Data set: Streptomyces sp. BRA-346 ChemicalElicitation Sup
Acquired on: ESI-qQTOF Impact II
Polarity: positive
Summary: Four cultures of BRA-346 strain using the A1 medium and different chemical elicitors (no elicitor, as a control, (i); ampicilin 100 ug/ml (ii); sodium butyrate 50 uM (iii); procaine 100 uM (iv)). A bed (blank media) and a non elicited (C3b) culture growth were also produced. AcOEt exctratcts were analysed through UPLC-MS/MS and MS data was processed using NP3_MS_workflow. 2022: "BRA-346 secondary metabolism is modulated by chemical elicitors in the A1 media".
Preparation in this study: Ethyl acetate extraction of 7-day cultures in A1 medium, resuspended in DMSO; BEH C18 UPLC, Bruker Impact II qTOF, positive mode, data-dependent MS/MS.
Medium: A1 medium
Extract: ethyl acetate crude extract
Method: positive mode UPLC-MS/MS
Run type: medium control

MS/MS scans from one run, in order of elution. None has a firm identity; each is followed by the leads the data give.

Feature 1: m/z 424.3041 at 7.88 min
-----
353.2463; 100.00 C24H33O2+ (H9NO3 lost)
371.2573; 35.86 C24H35O3+ (2 H2O + NH3 lost)
389.2672; 28.42 C24H37O4+ (H2O + NH3 lost)
354.2494; 17.60
335.2348; 17.26 C24H31O+ (H11NO4 lost)
271.1686; 8.90
372.2591; 7.75
143.0844; 6.70 C11H11+
145.1003; 6.56 C11H13+
245.1525; 6.54
157.1011; 6.35 C12H13+
390.2711; 4.71
95.0860; 4.06 C7H11+
-----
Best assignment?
Tentatively 7-Ketodeoxycholic acid, CC(CCC(=O)O)C1CCC2C3C(=O)CC4CC(O)CCC4(C)C3CC(O)C12C (C24H38O5, [M+NH4]+). Likely class: Steroids and steroid derivatives.
Possible structures for C24H38O5 [M+NH4]+ (probability): 7-Ketodeoxycholic acid, CC(CCC(=O)O)C1CCC2C3C(=O)CC4CC(O)CCC4(C)C3CC(O)C12C 0.65 | none of these 0.35

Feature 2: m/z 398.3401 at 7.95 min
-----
398.3406; 100.00 C27H44NO+ precursor
98.0968; 23.84 C6H12N+
382.3061; 1.28
-----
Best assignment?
Composition C27H44NO+; not identified further. This scan alone may not settle the call.
Possible structures for C27H43NO [M+H]+ (probability): CC1CCC2C(C)C3C(CC4C5CCC6=CC(O)CCC6(C)C5CCC43C)N2C1 0.24 | Veralinine, CC1CCC(C(C)C2(C)CCC3C2=CCC2C3CC=C3CC(O)CCC32C)NC1 0.04 | none of these 0.72

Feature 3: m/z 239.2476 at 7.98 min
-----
239.2473; 100.00 C15H31N2+ precursor
157.1695; 32.28 C9H21N2+ (C6H10 lost)
101.1069; 4.45 C5H13N2+
158.1725; 2.37
130.1588; 1.54 C8H20N+
-----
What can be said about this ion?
C15H31N2+; most likely C15H30N2 as [M+H]+. No structure assigned. Likely class: Organonitrogen compounds.
Possible structures for C15H30N2 [M+H]+ (probability): CCCCN(C=NC1CCCCC1)CCCC (in silico) 0.18 | none of these 0.82

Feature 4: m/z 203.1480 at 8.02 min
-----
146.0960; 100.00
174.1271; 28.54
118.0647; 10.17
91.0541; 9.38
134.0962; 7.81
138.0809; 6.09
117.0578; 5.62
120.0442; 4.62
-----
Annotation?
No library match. Formula: undetermined.

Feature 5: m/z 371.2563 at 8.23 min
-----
371.2566; 100.00 C24H35O3+ precursor
355.2626; 22.12
79.0209; 19.14
353.2468; 17.98 C24H33O2+ (H2O lost)
119.0850; 17.69 C9H11+
105.0695; 16.44 C8H9+
107.0854; 15.28 C8H11+
93.0697; 13.83 C7H9+
145.1014; 12.01 C11H13+
159.1164; 11.35 C12H15+
91.0541; 10.48 C7H7+
131.0860; 10.05 C10H11+
147.1168; 9.46 C11H15+
157.0989; 7.50
133.1014; 6.92 C10H13+
95.0860; 5.82 C7H11+
354.2527; 5.82
245.1528; 5.68 C16H21O2+
261.1831; 5.17 C17H25O2+
81.0699; 4.88 C6H9+
247.1686; 4.73 C16H23O2+
171.1147; 4.44
237.1656; 4.15
199.1448; 4.08
239.1749; 4.08
143.0870; 4.00
187.1471; 3.93 C14H19+
121.1022; 3.86
117.0712; 3.78
173.1322; 3.71 C13H17+
335.2395; 3.64
211.1481; 3.42 C16H19+
109.0988; 3.35
185.1306; 3.27
130.0678; 3.13
197.1310; 3.13 C15H17+
-----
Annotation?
Composition C24H35O3+; not identified further. Likely class: Steroids and steroid derivatives. Possibly formed in the source.

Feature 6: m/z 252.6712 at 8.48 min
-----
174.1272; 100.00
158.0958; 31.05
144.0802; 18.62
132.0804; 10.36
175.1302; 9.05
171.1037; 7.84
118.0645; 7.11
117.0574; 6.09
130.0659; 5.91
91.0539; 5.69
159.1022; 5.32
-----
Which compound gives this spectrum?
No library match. Formula: undetermined.

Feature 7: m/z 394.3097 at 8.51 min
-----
394.3090; 100.00 C27H40NO+ precursor
98.0960; 26.95 C6H12N+
133.1002; 3.47 C10H13+
185.0700; 3.22
280.1443; 2.35
99.1019; 1.79
126.1274; 1.79 C8H16N+
174.1305; 1.46
308.1339; 1.23
376.2531; 1.18
-----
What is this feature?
C27H40NO+; most likely C27H39NO as [M+H]+. No structure assigned.

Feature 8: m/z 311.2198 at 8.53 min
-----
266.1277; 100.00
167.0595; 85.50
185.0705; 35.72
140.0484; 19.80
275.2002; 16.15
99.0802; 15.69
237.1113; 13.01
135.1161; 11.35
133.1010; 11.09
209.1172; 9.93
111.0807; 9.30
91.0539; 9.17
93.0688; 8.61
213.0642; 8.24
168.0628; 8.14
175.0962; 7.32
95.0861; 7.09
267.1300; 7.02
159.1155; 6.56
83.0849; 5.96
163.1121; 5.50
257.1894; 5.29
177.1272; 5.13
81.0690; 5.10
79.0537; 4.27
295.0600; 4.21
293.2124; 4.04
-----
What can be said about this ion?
Best ion formula, uncertain: C18H31O4+. This scan alone may not settle the call. Some main peaks are unassigned, so the spectrum may be mixed.

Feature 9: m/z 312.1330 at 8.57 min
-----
266.1277; 100.00 C16H16N3O+ (CH2O2 lost)
167.0596; 90.43 C11H7N2+
185.0706; 37.35 C11H9N2O+
312.1329; 24.99 C17H18N3O3+ precursor
140.0492; 19.84 C10H6N+
267.1310; 11.30
213.0659; 9.88 C12H9N2O2+ (C5H9NO lost)
168.0626; 4.78
-----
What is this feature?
Tentatively CC(C)C(NC(=O)c1cc2c(cn1)[nH]c1ccccc12)C(=O)O (C17H17N3O3, [M+H]+).
Possible structures for C17H17N3O3 [M+H]+ (probability): CC(C)C(NC(=O)c1cc2c(cn1)[nH]c1ccccc12)C(=O)O 0.57 | CC(C)C(NC(=O)c1nccc2c1[nH]c1ccccc12)C(=O)O (in silico) 0.05 | none of these 0.38

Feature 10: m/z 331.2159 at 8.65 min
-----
331.2155; 100.00 C23H27N2+ precursor
301.1679; 16.83 C21H21N2+ (C2H6 lost)
158.0962; 11.25 C11H12N+
277.2141; 8.98
315.1841; 5.54 C22H23N2+ (CH4 lost)
137.0957; 2.84
171.1028; 2.63 C12H13N+•
81.0692; 2.46 C6H9+
174.1257; 2.46
195.0907; 2.38 C13H11N2+
316.1898; 2.24
300.1619; 2.17
109.1005; 2.07 C8H13+
85.0654; 1.82
278.2202; 1.61
157.0860; 1.54
195.1414; 1.44
295.2278; 1.37
286.1435; 1.30
107.0858; 1.23 C8H11+
93.0692; 1.16 C7H9+
135.1164; 1.16 C10H15+
161.1381; 1.16
-----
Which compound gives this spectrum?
C23H27N2+; most likely C23H26N2 as [M+H]+. No structure assigned.
Possible structures for C23H26N2 [M+H]+ (probability): Leucomalachite green, CN(C)c1ccc(C(c2ccccc2)c2ccc(N(C)C)cc2)cc1 0.34 | none of these 0.66

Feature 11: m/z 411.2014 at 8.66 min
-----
266.1278; 100.00 C16H16N3O+
185.0710; 86.77 C11H9N2O+
294.1228; 27.76 C17H16N3O2+
213.0656; 13.32 C12H9N2O2+
167.0607; 10.65 C11H7N2+
267.1305; 7.48
186.0740; 6.02
248.1176; 5.93 C16H14N3+
-----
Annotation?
[M+H]+ of C22H26N4O4; probably CC(C)C(NC(=O)C(NC(=O)c1cc2c(cn1)[nH]c1ccccc12)C(C)C)C(=O)O or a near isomer. Likely class: Carboxylic acids and derivatives.
Possible structures for C22H26N4O4 [M+H]+ (probability): CC(C)C(NC(=O)C(NC(=O)c1cc2c(cn1)[nH]c1ccccc12)C(C)C)C(=O)O 0.74 | none of these 0.26

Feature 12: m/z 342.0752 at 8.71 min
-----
158.9764; 100.00 C7H5Cl2+
160.9730; 39.45
69.0700; 10.46 C5H9+
93.0704; 10.02 C7H9+
159.9813; 7.48
119.0856; 6.58 C9H11+
91.0522; 5.08
121.1000; 4.93 C9H13+
-----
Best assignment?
[M+H]+ of C15H17Cl2N3O2, probably Propiconazole, CCCC1COC(Cn2cncn2)(c2ccc(Cl)cc2Cl)O1. Likely class: Benzene and substituted derivatives.
Possible structures for C15H17Cl2N3O2 [M+H]+ (probability): Propiconazole, CCCC1COC(Cn2cncn2)(c2ccc(Cl)cc2Cl)O1 0.88 | none of these 0.12

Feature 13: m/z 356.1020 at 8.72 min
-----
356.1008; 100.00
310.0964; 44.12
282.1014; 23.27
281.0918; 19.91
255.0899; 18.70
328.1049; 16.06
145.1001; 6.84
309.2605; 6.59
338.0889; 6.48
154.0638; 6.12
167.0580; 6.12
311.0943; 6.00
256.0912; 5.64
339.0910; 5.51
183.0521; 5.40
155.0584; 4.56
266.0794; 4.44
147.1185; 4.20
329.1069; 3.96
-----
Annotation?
C21H14N3O3+; most likely C21H13N3O3 as [M+H]+. No structure assigned.

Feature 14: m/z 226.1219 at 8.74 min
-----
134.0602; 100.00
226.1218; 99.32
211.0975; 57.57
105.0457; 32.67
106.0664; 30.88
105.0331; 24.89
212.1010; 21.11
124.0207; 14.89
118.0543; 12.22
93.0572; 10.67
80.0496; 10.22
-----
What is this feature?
C15H16NO+; most likely C15H15NO as [M+H]+. No structure assigned.

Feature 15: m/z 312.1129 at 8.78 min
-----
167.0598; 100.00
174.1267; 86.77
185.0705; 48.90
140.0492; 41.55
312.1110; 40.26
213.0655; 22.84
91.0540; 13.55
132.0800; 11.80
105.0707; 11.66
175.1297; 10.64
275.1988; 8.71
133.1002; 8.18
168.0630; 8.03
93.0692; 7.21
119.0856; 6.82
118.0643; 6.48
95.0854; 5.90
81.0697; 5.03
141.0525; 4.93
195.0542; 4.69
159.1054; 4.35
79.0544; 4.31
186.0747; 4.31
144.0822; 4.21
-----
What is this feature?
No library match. Formula: undetermined. By mass alone: 174.1267 C12H16N+, 133.1002 C10H13+, 132.0800 C9H10N+, 119.0856 C9H11+, 118.0643 C8H8N+, 95.0854 C7H11+, 93.0692 C7H9+, 91.0540 C7H7+, 81.0697 C6H9+.
